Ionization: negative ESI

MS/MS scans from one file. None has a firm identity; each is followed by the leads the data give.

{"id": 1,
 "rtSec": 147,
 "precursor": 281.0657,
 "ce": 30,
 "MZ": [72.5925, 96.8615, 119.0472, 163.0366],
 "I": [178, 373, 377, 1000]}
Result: Best ion formula, uncertain: C13H13O7-. This scan alone may not settle the call. Some main peaks are unassigned, so the spectrum may be mixed.

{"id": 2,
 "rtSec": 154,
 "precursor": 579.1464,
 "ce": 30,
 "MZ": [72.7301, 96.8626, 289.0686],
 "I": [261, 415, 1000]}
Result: Best ion formula, uncertain: C30H27O12-. Confidence 0.60.
Peak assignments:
289.0686 C15H13O6-

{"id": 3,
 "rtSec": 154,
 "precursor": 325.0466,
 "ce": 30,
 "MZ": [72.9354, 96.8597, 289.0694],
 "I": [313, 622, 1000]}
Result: The ion is C15H14ClO6-. Confidence 0.91.
Peak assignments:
289.0694 C15H13O6- (loss of HCl)

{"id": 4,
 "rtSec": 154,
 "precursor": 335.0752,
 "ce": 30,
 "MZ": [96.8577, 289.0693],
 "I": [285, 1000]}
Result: The ion is C16H15O8-. Confidence 0.99.
Peak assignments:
289.0693 C15H13O6- (loss of CH2O2)

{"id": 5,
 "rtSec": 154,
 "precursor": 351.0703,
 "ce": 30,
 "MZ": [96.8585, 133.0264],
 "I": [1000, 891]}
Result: Best ion formula, uncertain: C16H15O9-. Another ion of the same compound would help confirm this. Some main peaks are unassigned, so the spectrum may be mixed.

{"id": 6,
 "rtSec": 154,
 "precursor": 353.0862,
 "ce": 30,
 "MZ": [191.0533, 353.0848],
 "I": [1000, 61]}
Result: Best ion formula, uncertain: C16H17O9-. Another ion of the same compound would help confirm this. Confidence 0.89.
Peak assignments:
191.0533 C7H11O6-
353.0848 precursor

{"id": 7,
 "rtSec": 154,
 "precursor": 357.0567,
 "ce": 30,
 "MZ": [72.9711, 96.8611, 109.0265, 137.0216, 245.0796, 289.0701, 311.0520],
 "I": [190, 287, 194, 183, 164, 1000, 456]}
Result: Best ion formula, uncertain: C16H14NaO8-. Another ion of the same compound would help confirm this. Confidence 0.53.
Peak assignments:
109.0265 C4H6NaO2-
137.0216 C5H6NaO3-
245.0796 C14H13O4-
289.0701 C15H13O6- (loss of CHNaO2)
311.0520 C15H12NaO6- (loss of CH2O2)

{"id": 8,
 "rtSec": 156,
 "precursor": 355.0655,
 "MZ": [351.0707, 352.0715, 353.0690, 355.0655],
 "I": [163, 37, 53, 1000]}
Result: The ion is C15H15O10-. This scan alone may not settle the call.

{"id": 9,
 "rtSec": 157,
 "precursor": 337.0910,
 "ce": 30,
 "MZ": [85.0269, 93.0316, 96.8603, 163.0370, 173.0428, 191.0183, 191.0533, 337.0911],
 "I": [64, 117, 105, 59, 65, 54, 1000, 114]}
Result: No formula scored well. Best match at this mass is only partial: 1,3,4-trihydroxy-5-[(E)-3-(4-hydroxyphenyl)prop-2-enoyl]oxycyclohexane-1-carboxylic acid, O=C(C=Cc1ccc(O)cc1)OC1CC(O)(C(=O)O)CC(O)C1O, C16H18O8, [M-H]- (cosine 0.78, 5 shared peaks).

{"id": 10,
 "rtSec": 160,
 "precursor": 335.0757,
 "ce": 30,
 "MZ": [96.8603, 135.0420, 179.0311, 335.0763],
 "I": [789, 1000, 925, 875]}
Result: The ion is C16H15O8-. This scan alone may not settle the call. Some main peaks are unassigned, so the spectrum may be mixed.

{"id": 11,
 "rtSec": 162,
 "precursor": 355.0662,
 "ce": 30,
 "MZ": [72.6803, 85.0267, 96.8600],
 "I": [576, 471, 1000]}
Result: The ion is C15H15O10-. This scan alone may not settle the call. Some main peaks are unassigned, so the spectrum may be mixed.

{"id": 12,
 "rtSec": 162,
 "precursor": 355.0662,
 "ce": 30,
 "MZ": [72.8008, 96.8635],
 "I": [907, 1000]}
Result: The ion is C15H15O10-. This scan alone may not settle the call. Some main peaks are unassigned, so the spectrum may be mixed.

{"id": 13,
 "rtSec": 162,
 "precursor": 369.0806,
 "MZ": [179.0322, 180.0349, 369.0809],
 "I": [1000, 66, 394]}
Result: Likely formula C16H18O10 ([M-H]-, ion C16H17O10-). Confidence 0.76.
Peak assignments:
179.0322 C9H7O4-
369.0809 precursor

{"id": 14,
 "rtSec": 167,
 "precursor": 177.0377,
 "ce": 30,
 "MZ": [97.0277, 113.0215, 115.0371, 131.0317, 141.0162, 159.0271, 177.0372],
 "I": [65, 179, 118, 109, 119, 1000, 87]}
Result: Likely salt cluster ion: C4H10O6Na-. Confidence 0.93.

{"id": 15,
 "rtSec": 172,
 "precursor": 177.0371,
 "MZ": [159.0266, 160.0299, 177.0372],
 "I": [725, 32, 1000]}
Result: Likely salt cluster ion: C4H10O6Na-. This scan alone may not settle the call. Confidence 0.91.

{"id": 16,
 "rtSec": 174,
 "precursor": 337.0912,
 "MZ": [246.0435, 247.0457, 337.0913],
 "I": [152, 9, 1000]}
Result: Best ion formula, uncertain: C16H17O8-. This scan alone may not settle the call.

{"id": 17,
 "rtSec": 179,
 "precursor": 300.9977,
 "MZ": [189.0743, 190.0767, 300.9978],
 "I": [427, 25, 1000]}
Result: The ion is C14H5O8-. This scan alone may not settle the call.

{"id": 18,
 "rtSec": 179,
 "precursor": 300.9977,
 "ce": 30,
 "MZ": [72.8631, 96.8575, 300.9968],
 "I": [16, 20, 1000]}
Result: The ion is C14H5O8-. This scan alone may not settle the call.

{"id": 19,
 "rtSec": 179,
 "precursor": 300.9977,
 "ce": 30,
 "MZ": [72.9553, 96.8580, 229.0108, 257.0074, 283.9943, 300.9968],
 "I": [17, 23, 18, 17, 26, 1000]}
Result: Likely Ellagic acid, O=c1oc2c(O)c(O)cc3c(=O)oc4c(O)c(O)cc1c4c23 or a close isomer (C14H6O8, [M-H]-). Confidence 0.81.
Possible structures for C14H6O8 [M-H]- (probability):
Ellagic acid, O=c1oc2c(O)c(O)cc3c(=O)oc4c(O)c(O)cc1c4c23 0.44
O=c1oc2c(O)c(O)c(O)c3c(=O)oc4cc(O)cc1c4c23 0.06
O=c1oc2c(O)cc(O)c3c(=O)oc4c(O)cc(O)c1c4c23 0.06
not listed 0.44

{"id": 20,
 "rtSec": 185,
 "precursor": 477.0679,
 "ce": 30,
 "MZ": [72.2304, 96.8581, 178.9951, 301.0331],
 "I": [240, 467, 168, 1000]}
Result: Tentatively Quercetin 7-glucuronide, O=C(O)C1OC(Oc2cc(O)c3c(=O)c(O)c(-c4ccc(O)c(O)c4)oc3c2)C(O)C(O)C1O or a related isomer (C21H18O13, [M-H]-). Likely class: Flavonoids. This scan alone may not settle the call. Confidence 0.51.
Peak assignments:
301.0331 C15H9O7-
Possible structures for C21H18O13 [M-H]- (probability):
Quercetin 7-glucuronide, O=C(O)C1OC(Oc2cc(O)c3c(=O)c(O)c(-c4ccc(O)c(O)c4)oc3c2)C(O)C(O)C1O 0.06
Quercetin-3-O-glucuronide, O=C(O)C1OC(Oc2c(-c3ccc(O)c(O)c3)oc3cc(O)cc(O)c3c2=O)C(O)C(O)C1O 0.05
Quercetin-4'-glucuronide, O=C(O)C1OC(Oc2ccc(-c3oc4cc(O)cc(O)c4c(=O)c3O)cc2O)C(O)C(O)C1O 0.03
quercetin-3'-glucuronide, O=C(O)C1OC(Oc2cc(-c3oc4cc(O)cc(O)c4c(=O)c3O)ccc2O)C(O)C(O)C1O 0.03
not listed 0.83

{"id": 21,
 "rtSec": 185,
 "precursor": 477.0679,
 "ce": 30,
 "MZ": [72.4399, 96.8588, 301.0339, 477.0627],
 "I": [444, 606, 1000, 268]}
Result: The ion is C21H17O13-. This scan alone may not settle the call.

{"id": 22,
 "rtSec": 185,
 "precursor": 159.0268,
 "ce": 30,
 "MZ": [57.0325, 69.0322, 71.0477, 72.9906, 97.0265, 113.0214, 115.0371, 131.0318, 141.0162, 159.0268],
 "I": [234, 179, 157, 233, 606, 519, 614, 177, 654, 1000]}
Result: Mass differences fit H2O to 141.0162, CO to 131.0318, CO2 to 115.0371, CH2O2 to 113.0214. No formula scored well. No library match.

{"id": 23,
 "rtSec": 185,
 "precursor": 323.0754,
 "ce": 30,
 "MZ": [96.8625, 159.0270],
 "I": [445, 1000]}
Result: Best ion formula, uncertain: C15H15O8-. This scan alone may not settle the call. Some main peaks are unassigned, so the spectrum may be mixed.

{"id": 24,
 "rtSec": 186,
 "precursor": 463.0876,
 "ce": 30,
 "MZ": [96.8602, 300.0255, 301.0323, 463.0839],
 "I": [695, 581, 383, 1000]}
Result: The ion is C21H19O12-. Likely class: Flavonoids. Confidence 0.99.
Peak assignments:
300.0255 C15H8O7-•
301.0323 C15H9O7-
463.0839 precursor

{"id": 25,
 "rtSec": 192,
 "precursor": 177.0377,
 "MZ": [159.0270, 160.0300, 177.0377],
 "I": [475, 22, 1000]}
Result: Likely salt cluster ion: C4H10O6Na-. This scan alone may not settle the call. Confidence 0.91.

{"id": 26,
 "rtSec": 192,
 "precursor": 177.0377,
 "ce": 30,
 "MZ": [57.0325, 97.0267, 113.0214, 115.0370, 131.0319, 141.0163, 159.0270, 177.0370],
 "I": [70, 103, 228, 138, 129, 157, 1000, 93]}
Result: Likely salt cluster ion: C4H10O6Na-. Confidence 0.93.

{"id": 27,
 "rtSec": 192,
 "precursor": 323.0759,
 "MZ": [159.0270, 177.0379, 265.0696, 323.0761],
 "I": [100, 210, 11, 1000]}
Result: Best ion formula, uncertain: C15H15O8-. Confidence 0.81.
Peak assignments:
177.0379 C6H9O6-
265.0696 C13H13O6- (loss of C2H2O2)
323.0761 precursor

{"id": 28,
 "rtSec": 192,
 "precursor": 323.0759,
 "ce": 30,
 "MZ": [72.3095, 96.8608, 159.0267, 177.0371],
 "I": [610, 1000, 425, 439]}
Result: Best ion formula, uncertain: C15H15O8-. This scan alone may not settle the call. Some main peaks are unassigned, so the spectrum may be mixed.

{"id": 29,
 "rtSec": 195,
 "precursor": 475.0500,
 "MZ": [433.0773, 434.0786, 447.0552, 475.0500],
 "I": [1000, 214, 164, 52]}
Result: Best ion formula, uncertain: C21H15O13-. This scan alone may not settle the call. Some main peaks are unassigned, so the spectrum may be mixed.

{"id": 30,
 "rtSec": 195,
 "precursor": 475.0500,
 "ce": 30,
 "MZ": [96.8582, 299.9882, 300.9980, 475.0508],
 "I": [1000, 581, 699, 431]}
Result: Likely formula C21H16O13 ([M-H]-, ion C21H15O13-). Likely class: Tannins. Confidence 0.72.
Possible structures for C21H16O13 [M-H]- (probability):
Ellagic acid acetyl-arabinoside, CC(=O)OC1COC(Oc2cc3c(=O)oc4c(O)c(O)cc5c(=O)oc(c2O)c3c45)C(O)C1O 0.36
not listed 0.64

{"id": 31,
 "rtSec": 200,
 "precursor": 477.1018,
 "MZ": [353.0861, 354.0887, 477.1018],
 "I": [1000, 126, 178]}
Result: Best ion formula, uncertain: C22H21O12-. Confidence 0.54.
Peak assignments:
353.0861 C16H17O9-
477.1018 precursor

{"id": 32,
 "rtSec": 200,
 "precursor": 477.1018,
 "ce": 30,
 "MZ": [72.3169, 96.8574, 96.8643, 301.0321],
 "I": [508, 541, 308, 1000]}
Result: Best ion formula, uncertain: C22H21O12-. Some main peaks are unassigned, so the spectrum may be mixed.

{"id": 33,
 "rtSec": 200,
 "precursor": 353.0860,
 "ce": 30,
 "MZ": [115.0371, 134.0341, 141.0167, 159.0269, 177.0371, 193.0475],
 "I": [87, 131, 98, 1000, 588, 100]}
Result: Best ion formula, uncertain: C16H17O9-. This scan alone may not settle the call. Some main peaks are unassigned, so the spectrum may be mixed.

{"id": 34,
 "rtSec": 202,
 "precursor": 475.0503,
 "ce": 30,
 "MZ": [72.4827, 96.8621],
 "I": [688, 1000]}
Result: Best ion formula, uncertain: C21H15O13-. This scan alone may not settle the call. Some main peaks are unassigned, so the spectrum may be mixed.
